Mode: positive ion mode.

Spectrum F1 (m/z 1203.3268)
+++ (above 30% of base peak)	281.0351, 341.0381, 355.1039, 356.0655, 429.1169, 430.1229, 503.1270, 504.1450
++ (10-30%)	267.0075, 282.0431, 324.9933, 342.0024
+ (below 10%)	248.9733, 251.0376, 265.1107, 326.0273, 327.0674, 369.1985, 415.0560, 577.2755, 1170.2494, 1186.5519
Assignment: Reads as siloxane background ion. A better scan would help confirm this. It comes off at 68.9 min.

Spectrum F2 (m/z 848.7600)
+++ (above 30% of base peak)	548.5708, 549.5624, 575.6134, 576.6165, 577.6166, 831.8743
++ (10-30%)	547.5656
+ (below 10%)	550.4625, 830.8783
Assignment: Tentative composition C53H100NO6+. The selected precursor is its M+2 isotope peak. It comes off at 68.7 min.

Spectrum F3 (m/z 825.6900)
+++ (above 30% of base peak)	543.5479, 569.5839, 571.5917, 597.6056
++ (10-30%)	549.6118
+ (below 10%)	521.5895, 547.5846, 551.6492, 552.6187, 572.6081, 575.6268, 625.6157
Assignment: Tentative composition C51H94NaO6+. A better scan would help confirm this. It comes off at 68.7 min.

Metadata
Source: Mus musculus
Acquired on: LTQ Orbitrap Velos
Material: lung
Method: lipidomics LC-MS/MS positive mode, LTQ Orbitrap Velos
Time: 1 days
Project: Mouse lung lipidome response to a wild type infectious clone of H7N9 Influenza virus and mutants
Tags: omics, lipidomics, H7N9
MassIVE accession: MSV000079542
